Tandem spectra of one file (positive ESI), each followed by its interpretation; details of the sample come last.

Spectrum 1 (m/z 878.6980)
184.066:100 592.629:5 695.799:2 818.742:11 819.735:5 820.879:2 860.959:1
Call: Ion formula probably C52H97NO7P+. This scan alone may not settle the call. tR 24.0 min.

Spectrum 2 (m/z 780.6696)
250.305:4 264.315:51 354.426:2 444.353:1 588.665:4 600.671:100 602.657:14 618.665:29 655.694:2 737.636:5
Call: Composition C47H90NO7+; not identified further. This scan alone may not settle the call. tR 24.0 min.

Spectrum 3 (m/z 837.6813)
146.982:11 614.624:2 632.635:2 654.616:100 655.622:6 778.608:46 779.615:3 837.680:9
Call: Likely the lipid SM 42:1;O2 (C47H95N2O6P, [M+Na]+). tR 24.1 min.
Peaks:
  837.680: precursor
  778.608: C44H86NNaO6P+ (C3H9N lost)
  146.982: C2H5NaO4P+

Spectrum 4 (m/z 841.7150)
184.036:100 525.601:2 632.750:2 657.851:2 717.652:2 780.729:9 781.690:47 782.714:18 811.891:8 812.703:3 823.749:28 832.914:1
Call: Ion formula probably C49H98N2O6P+. This scan alone may not settle the call. tR 24.2 min.

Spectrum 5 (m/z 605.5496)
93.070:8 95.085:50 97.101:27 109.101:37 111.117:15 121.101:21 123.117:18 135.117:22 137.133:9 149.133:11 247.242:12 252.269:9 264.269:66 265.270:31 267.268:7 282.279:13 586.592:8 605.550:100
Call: Ion formula probably C39H73O4+. This scan alone may not settle the call. tR 24.4 min.
Peaks:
  605.550: precursor
  267.268: C18H35O+
  247.242: C18H31+
  149.133: C11H17+
  137.133: C10H17+
  135.117: C10H15+
  123.117: C9H15+
  121.101: C9H13+
  111.117: C8H15+
  109.101: C8H13+
  97.101: C7H13+
  95.085: C7H11+
  93.070: C7H9+

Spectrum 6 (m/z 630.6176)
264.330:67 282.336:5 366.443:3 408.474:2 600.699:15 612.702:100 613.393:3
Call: Composition C42H80NO2+; not identified further. This scan alone may not settle the call. Much of the strong signal is not assigned to this ion. tR 24.5 min.

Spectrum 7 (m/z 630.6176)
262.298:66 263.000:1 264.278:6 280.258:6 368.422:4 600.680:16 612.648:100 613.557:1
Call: Composition C42H80NO2+; not identified further. This scan alone may not settle the call. Much of the strong signal is not assigned to this ion. tR 24.7 min.

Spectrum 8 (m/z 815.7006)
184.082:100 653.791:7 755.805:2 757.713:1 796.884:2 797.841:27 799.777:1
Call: Ion formula probably C47H96N2O6P+. This scan alone may not settle the call. tR 24.8 min.

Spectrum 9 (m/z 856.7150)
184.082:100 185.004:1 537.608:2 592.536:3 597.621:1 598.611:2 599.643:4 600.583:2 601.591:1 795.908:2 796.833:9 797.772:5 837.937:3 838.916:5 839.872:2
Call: Ion formula probably C50H99NO7P+. This scan alone may not settle the call. tR 24.8 min.

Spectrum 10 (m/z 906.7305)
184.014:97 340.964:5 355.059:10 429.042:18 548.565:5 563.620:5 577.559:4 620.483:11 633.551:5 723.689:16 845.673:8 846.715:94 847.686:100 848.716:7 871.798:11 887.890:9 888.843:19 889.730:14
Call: Ion formula probably C54H101NO7P+. This scan alone may not settle the call. tR 24.8 min.

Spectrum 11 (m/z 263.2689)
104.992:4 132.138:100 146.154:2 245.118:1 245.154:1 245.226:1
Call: Ion formula probably C14H35N2O2+. tR 24.8 min.
Peaks:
  132.138: C7H18NO+

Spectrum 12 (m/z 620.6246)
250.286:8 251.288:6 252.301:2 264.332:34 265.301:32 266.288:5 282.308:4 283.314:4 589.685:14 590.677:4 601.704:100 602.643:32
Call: Reads as inorganic or metal-containing ion. This scan alone may not settle the call. tR 25.0 min.

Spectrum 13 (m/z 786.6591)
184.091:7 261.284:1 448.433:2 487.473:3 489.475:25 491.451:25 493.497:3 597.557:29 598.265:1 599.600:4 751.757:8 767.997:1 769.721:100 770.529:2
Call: Composition C49H88NO6+; not identified further. This scan alone may not settle the call. Much of the strong signal is not assigned to this ion. tR 25.1 min.

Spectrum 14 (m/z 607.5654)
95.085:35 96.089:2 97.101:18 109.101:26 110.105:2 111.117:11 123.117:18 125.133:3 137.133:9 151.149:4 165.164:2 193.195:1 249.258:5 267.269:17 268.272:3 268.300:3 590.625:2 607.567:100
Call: Composition C39H75O4+; not identified further. Likely class: Glycerolipids. tR 25.1 min.
Peaks:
  607.567: precursor
  267.269: C18H35O+
  249.258: C18H33+
  193.195: C14H25+
  165.164: C12H21+
  151.149: C11H19+
  137.133: C10H17+
  125.133: C9H17+
  123.117: C9H15+
  111.117: C8H15+
  109.101: C8H13+
  97.101: C7H13+
  95.085: C7H11+

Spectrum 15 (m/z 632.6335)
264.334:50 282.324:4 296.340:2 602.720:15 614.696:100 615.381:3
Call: Ion formula probably C42H82NO2+. This scan alone may not settle the call. Much of the strong signal is not assigned to this ion. tR 25.2 min.

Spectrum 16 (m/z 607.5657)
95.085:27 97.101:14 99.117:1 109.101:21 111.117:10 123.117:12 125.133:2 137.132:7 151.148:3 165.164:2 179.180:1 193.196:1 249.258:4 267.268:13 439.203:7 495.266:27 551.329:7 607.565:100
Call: Likely formula C39H76O5 ([M+H-H2O]+, ion C39H75O4+). Likely class: Glycerolipids. tR 25.2 min.
Peaks:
  607.565: precursor
  267.268: C18H35O+
  249.258: C18H33+
  165.164: C12H21+
  151.148: C11H19+
  137.132: C10H17+
  125.133: C9H17+
  123.117: C9H15+
  111.117: C8H15+
  109.101: C8H13+
  97.101: C7H13+
  95.085: C7H11+

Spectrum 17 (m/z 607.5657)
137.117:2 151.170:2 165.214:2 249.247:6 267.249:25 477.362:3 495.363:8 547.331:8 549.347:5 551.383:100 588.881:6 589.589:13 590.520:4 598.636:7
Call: Composition C39H75O4+; not identified further. This scan alone may not settle the call. tR 25.2 min.

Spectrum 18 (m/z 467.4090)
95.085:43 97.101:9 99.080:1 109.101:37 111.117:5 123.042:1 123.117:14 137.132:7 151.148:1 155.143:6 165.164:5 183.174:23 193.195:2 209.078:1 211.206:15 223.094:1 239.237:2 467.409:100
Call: Ion formula probably C29H55O4+. Likely class: Glycerolipids. tR 25.3 min.
Peaks:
  467.409: precursor
  239.237: C16H31O+
  211.206: C14H27O+
  193.195: C14H25+
  183.174: C12H23O+
  165.164: C12H21+
  155.143: C10H19O+
  137.132: C10H17+
  123.117: C9H15+
  111.117: C8H15+
  109.101: C8H13+
  97.101: C7H13+
  95.085: C7H11+

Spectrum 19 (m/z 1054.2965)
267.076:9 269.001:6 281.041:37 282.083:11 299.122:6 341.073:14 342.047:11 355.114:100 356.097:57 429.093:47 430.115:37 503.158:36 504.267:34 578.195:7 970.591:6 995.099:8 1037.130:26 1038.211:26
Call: Reads as siloxane background ion. This scan alone may not settle the call. tR 25.3 min.

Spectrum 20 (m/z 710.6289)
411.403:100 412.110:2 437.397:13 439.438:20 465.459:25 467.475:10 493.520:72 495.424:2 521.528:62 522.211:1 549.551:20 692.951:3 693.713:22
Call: Composition C43H84NO6+; not identified further. This scan alone may not settle the call. tR 25.3 min.

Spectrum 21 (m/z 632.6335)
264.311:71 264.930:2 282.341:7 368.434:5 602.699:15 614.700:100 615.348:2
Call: Reads as inorganic or metal-containing ion. tR 25.4 min.

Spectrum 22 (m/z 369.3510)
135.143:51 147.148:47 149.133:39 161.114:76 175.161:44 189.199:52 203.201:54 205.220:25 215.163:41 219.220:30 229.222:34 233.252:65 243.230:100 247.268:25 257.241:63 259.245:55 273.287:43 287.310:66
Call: Composition C27H45+; not identified further. This scan alone may not settle the call. Much of the strong signal is not assigned to this ion. tR 25.4 min.

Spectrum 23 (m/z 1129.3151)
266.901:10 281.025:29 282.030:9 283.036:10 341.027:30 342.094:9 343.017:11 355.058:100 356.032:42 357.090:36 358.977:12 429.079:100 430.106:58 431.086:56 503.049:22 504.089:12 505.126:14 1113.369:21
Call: Reads as siloxane background ion. This scan alone may not settle the call. tR 25.5 min.

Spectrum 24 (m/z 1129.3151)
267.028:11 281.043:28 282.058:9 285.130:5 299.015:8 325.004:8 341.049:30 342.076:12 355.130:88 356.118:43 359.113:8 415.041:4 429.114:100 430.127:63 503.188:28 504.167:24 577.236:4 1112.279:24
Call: Reads as siloxane background ion. This scan alone may not settle the call. tR 25.5 min.

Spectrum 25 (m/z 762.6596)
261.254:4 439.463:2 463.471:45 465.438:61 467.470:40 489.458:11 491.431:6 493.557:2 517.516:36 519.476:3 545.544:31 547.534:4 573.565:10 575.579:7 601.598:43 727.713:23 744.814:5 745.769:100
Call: Ion formula probably C47H88NO6+. This scan alone may not settle the call. tR 25.6 min.

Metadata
Instrument: LTQ Velos ETD
Study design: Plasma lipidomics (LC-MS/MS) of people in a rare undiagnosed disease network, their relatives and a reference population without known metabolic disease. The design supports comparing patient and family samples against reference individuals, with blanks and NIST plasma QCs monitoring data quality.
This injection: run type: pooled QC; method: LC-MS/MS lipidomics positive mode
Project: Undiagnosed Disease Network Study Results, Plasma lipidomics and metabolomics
